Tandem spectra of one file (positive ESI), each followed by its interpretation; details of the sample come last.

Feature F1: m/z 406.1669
85.0287=48 <C4H5O2+>;85.0624=51;105.0706=54 <C8H9+>;121.0668=144;149.0604=1000 <C9H9O2+>;150.0659=147;159.0410=80;177.0555=644 <C10H9O3+>;181.0906=107;191.0701=280 <C11H11O3+>;192.0731=66;209.0798=804 <C11H13O4+>;210.0866=137;227.0912=156 <C11H15O5+>
Call: [M+NH4]+ of C17H24O10; a weak lead is Geniposide, COC(=O)C1=COC(OC2OC(CO)C(O)C(O)C2O)C2C(CO)=CCC12 or something close to it. A better scan would help confirm this. Confidence 0.67. Eluted at 3.8 min.
Possible structures for C17H24O10 [M+NH4]+ (probability): Geniposide, COC(=O)C1=COC(OC2OC(CO)C(O)C(O)C2O)C2C(CO)=CCC12: 0.67; 7,8-Dehydropenstemonoside, COC(=O)C1=COC(OC2OC(CO)C(O)C(O)C2O)C2C(C)=CC(O)C12: 0.05; not listed: 0.28

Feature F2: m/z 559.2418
93.0692=76 <C7H9+>;149.0598=79 <C9H9O2+>;149.0987=134;167.0694=96 <C9H11O3+>;167.1053=647 <C10H15O2+>;168.1140=78;177.0534=1000 <C10H9O3+>;178.0623=72;185.1168=264 <C10H17O3+>;195.0639=320 <C10H11O4+>;203.1249=189;343.1471=115;361.1643=176 <C20H25O6+>;397.1833=67 <C20H29O8+>
Call: Best ion formula, uncertain: C26H39O13+. Confidence 0.65. Eluted at 6.7 min.

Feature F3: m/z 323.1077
117.0388=120;123.1436=138;135.0567=60;145.0276=636 <C9H5O2+>;146.0315=77;149.0637=148;163.0377=216 <C9H7O3+>;177.0563=1000 <C10H9O3+>;178.0598=204;186.0607=55;241.1093=67 <C12H17O5+ (C4H2O2 lost)>;269.1379=108
Call: [M+H-H2O]+ of C16H20O8; a weak lead is COc1cc(C=CC(=O)OC2C(C)OC(O)C(O)C2O)ccc1O or something close to it. Likely class: Cinnamic acids and derivatives. Confidence 0.52. Eluted at 8.1 min.
Possible structures for C16H20O8 [M+H-H2O]+ (probability): COc1cc(C=CC(=O)OC2C(C)OC(O)C(O)C2O)ccc1O: 0.40; COc1cc(C=CC(=O)OC2C(O)C(C)OC(O)C2O)ccc1O: 0.06; COc1cc(C=CC(=O)OC2C(O)OC(C)C(O)C2O)ccc1O: 0.06; not listed: 0.48

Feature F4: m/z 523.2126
145.0268=103 <C9H5O2+>;169.1208=92 <C10H17O2+>;177.0542=1000 <C10H9O3+>;178.0586=130;185.1127=50;195.0751=44;195.2289=43;293.2346=42;321.1008=61;322.0991=44;327.1636=54 <C13H27O9+>;339.1089=127 <C16H19O8+>;345.1715=54
Call: Best ion formula, uncertain: C26H35O11+. Confidence 0.68. Eluted at 8.4 min.
Possible structures for C26H34O11 [M+H]+ (probability): COc1cc(C=CC(=O)OCC2OC(OCC3=CC(=O)CC(C)(C)C3CO)C(O)C(O)C2O)ccc1O: 0.12; not listed: 0.88

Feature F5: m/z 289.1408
67.0543=302 <C5H7+>;85.0652=440 <C5H9O+>;91.0534=74 <C7H7+>;93.0734=60;107.0473=82 <C7H7O+>;131.0491=1000 <C9H7O+>;132.0609=86;135.0457=65 <C8H7O2+>;143.0887=68;145.0683=61;187.0754=79 <C12H11O2+>;204.0761=210;205.0852=222 <C12H13O3+ (C5H8O lost)>;271.1337=141 <C17H19O3+ (H2O lost)>
Call: Best ion formula, uncertain: C17H21O4+. Confidence 0.58. Eluted at 8.9 min.

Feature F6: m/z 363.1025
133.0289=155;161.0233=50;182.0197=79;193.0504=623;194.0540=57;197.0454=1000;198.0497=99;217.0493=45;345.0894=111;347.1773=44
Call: Reads as metal adduct ion. Confidence 0.52. Eluted at 9.1 min.

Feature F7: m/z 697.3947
109.1036=96;203.0672=74;225.1353=78 <C9H21O6+>;257.1173=124 <C16H17O3+>;296.1723=86;313.1811=561 <C20H25O3+>;314.1818=133;314.2665=67;331.1903=1000 <C20H27O4+>;332.1932=273;349.1978=215;679.3831=132 <C40H55O9+ (H2O lost)>;680.4954=55;697.3969=407 <C40H57O10+ (precursor)>
Call: Best ion formula, uncertain: C40H57O10+. Confidence 0.50. Eluted at 11.4 min.

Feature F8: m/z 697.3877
219.0622=104;257.1164=217 <C16H17O3+>;285.1856=343 <C19H25O2+>;286.1762=112;295.1727=186 <C13H27O7+>;313.1773=1000 <C20H25O3+>;314.1864=135;331.1884=602 <C20H27O4+>;349.1985=120;643.3549=127 <C40H51O7+ (3 H2O lost)>;661.3710=386 <C40H53O8+ (2 H2O lost)>;662.3779=175;679.3953=360;680.3834=236
Call: Best ion formula, uncertain: C40H57O10+. A better scan would help confirm this. Confidence 0.70. Eluted at 11.9 min.

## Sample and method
Species: Eremophila platycalyx
Instrument: micrOTOF-Q II
Setting: eremean
Material: leaf extract
Phylogenetic clade: h11
Project: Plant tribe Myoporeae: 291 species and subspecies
